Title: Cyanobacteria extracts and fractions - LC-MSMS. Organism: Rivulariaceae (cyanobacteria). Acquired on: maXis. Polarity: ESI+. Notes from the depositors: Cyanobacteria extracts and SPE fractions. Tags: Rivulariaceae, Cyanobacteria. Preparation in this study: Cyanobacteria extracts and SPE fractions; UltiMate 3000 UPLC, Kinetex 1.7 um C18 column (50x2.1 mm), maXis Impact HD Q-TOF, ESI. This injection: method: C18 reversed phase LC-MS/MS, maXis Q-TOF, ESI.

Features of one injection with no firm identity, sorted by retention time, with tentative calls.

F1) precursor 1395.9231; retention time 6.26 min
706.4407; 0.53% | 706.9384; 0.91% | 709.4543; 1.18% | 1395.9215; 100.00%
Ion formula probably C74H132NaO22+. This ion alone may not settle the call.

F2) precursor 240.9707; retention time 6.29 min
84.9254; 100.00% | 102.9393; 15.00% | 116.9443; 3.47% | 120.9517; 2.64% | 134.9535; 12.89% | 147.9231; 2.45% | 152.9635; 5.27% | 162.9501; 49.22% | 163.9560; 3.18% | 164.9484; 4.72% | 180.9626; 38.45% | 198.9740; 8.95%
Reads as inorganic or metal-containing ion.

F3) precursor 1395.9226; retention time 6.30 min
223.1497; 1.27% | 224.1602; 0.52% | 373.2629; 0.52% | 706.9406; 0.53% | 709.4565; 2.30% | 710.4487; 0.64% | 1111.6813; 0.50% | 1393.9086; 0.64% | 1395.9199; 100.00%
Composition C74H132NaO22+; not identified further. This ion alone may not settle the call.

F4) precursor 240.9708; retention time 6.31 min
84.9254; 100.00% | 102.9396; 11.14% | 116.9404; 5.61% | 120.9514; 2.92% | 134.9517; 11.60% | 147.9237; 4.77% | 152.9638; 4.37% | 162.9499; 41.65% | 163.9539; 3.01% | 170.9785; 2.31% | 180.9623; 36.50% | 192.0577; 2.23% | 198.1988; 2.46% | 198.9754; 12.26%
Reads as inorganic or metal-containing ion.

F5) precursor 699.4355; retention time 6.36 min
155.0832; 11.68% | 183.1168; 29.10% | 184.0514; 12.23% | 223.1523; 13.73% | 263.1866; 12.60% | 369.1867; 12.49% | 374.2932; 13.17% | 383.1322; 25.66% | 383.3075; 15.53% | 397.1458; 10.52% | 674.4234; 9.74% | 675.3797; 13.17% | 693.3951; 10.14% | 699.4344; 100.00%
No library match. Candidate ion formulas, none certain: C42H56FN4O4+ (score 0.11, explains 90%).

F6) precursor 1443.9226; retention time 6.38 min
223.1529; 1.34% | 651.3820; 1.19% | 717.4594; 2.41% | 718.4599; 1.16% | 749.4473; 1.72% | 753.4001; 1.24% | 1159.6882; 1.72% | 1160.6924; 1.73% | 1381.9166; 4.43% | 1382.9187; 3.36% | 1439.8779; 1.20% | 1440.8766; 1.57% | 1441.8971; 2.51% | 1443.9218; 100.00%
Ion formula probably C78H132NaO22+. This ion alone may not settle the call.

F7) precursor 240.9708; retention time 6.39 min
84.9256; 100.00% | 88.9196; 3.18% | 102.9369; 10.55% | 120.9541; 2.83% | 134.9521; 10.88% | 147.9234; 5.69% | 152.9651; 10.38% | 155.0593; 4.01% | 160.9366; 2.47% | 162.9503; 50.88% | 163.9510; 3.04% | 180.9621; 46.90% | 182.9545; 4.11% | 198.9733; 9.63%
Reads as inorganic or metal-containing ion.

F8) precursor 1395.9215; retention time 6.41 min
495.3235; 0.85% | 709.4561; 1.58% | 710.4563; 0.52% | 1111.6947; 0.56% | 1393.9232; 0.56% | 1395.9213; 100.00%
Composition C74H132NaO22+; not identified further. This ion alone may not settle the call.

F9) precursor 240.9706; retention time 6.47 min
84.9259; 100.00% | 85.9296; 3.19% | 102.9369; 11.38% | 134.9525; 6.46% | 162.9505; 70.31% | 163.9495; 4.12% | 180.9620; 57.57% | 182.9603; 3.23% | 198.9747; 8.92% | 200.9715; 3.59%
Reads as inorganic or metal-containing ion.

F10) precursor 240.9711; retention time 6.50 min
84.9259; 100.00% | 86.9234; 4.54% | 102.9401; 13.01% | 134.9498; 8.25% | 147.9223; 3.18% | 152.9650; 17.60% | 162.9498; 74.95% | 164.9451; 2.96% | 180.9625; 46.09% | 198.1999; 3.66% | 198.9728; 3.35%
Reads as inorganic or metal-containing ion.

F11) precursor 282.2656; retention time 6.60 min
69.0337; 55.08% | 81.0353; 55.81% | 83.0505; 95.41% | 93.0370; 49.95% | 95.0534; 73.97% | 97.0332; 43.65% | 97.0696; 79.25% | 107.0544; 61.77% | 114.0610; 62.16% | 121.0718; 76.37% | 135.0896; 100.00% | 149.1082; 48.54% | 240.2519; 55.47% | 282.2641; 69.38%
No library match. No confident formula. Precursor loses C2H2O to 240.2519.

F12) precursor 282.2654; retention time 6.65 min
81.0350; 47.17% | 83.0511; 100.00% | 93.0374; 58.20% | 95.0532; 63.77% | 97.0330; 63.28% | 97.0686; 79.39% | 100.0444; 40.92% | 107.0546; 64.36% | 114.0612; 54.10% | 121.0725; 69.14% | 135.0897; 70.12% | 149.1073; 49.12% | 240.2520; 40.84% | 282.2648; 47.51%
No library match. No confident formula. Precursor loses C2H2O to 240.2520.

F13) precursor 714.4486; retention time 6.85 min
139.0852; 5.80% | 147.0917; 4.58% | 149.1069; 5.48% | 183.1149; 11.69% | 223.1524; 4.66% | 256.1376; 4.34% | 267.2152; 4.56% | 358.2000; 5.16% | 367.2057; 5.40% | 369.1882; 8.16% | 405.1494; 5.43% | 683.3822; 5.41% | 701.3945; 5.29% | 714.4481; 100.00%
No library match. No confident formula.

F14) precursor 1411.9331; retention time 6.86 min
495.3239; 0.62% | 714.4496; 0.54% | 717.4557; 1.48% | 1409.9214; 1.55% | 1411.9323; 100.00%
Ion formula probably C78H132NaO20+. This scan alone may not settle the call.

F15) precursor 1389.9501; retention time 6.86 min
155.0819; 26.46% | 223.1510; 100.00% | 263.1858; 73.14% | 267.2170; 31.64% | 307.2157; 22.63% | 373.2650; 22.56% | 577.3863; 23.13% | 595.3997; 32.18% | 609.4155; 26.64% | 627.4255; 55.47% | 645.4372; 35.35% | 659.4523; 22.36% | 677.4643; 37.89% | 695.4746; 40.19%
Composition C78H133O20+; not identified further. Some main peaks are unassigned, so the spectrum may be mixed.

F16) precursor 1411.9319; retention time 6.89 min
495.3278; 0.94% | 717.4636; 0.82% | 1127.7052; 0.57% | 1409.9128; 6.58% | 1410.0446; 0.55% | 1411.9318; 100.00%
Ion formula probably C78H132NaO20+.

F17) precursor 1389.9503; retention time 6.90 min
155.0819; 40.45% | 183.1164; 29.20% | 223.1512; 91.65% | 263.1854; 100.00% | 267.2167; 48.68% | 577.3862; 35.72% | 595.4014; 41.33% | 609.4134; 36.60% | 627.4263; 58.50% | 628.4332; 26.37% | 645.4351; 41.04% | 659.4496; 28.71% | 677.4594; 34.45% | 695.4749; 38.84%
[M+H]+ of C78H132O20; a weak lead is COC1CC(C)OC(CCC(C)C(O)C(C)C2OC(=O)C=CC(C)=CCC(O)CC3C=CCC(CC(OC)C(C)C(O)CC(O)C(C)C(O)C(C)C(C(C)CCC4CC(OC)CC(C)O4)OC(=O)C=CC(C)=CCC(O)CC4C=CCC(CC(OC)C(C)C(O)CC(O)C2C)O4)O3)C1 or something close to it. Some main peaks are unassigned, so the spectrum may be mixed.

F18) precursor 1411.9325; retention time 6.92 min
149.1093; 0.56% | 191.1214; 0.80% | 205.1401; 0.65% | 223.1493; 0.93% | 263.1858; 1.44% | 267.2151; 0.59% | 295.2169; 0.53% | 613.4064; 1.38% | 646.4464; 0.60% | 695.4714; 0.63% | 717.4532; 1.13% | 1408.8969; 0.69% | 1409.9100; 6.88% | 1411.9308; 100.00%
Ion formula probably C78H132NaO20+. This scan alone may not settle the call.

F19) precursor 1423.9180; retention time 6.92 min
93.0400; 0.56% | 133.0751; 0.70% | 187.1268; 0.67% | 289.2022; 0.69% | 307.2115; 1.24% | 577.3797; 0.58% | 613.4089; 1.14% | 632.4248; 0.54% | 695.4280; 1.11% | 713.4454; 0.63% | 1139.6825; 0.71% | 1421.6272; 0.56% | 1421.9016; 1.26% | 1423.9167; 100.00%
Ion formula probably C75H132NaO23+. This ion alone may not settle the call.

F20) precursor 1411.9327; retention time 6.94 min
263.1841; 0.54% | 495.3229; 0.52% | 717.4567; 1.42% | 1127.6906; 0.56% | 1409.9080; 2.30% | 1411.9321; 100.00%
Ion formula probably C78H132NaO20+.

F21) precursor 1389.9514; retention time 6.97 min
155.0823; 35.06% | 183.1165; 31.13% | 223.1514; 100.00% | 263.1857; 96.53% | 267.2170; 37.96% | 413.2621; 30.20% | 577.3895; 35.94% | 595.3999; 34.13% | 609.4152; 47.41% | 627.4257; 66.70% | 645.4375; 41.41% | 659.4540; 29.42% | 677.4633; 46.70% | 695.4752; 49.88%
Composition C78H133O20+; not identified further. Some main peaks are unassigned, so the spectrum may be mixed.

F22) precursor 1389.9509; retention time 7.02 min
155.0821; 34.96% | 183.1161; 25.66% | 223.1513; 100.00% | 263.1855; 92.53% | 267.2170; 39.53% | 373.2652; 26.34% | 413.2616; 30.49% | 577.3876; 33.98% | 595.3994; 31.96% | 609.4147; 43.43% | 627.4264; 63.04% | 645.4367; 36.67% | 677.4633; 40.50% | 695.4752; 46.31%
Composition C78H133O20+; not identified further. Some main peaks are unassigned, so the spectrum may be mixed.

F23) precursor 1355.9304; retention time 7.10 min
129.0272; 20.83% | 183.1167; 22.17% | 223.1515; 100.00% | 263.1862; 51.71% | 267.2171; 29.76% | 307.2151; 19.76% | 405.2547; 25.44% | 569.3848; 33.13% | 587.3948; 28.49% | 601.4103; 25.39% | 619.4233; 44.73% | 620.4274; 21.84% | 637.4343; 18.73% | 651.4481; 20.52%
Composition C74H131O21+; not identified further. Some main peaks are unassigned, so the spectrum may be mixed.

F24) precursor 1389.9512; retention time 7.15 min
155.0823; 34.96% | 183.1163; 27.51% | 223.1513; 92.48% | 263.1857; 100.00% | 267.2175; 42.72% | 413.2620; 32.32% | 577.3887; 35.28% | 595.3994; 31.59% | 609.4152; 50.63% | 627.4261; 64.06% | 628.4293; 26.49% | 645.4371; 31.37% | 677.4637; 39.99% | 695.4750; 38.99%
[M+H]+ of C78H132O20; a weak lead is COC1CC(C)OC(CCC(C)C(O)C(C)C2OC(=O)C=CC(C)=CCC(O)CC3C=CCC(CC(OC)C(C)C(O)CC(O)C(C)C(O)C(C)C(C(C)CCC4CC(OC)CC(C)O4)OC(=O)C=CC(C)=CCC(O)CC4C=CCC(CC(OC)C(C)C(O)CC(O)C2C)O4)O3)C1 or something close to it. Some main peaks are unassigned, so the spectrum may be mixed.

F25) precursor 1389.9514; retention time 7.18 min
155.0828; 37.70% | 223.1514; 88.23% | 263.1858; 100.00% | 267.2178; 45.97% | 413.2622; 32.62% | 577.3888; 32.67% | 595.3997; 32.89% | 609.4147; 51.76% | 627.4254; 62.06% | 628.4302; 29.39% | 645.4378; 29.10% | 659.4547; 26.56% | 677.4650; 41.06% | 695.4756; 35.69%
Composition C78H133O20+; not identified further. Some main peaks are unassigned, so the spectrum may be mixed.

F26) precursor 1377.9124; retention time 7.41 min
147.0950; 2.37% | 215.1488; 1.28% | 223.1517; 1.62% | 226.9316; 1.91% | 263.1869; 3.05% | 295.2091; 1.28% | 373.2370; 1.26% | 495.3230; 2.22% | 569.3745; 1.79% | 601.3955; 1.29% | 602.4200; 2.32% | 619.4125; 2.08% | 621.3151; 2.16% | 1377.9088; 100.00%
Ion formula probably C74H130NaO21+. This ion alone may not settle the call.

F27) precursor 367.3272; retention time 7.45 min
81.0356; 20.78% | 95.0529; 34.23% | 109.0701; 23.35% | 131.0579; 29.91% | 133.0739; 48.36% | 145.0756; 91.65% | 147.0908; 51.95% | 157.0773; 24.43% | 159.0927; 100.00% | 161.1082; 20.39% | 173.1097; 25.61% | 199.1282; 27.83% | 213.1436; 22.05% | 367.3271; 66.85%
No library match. No confident formula.

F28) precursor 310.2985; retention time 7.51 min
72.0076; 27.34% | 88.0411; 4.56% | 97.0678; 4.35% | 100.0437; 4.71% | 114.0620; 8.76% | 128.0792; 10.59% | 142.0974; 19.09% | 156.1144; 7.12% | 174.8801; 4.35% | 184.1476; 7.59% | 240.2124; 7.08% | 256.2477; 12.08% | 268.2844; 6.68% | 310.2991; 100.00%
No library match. No confident formula. Precursor loses C2H2O to 268.2844.

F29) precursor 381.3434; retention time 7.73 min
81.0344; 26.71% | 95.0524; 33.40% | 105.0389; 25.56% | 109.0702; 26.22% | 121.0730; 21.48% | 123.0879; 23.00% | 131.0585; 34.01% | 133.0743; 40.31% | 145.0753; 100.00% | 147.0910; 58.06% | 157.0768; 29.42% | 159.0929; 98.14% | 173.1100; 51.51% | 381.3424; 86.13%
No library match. No confident formula.
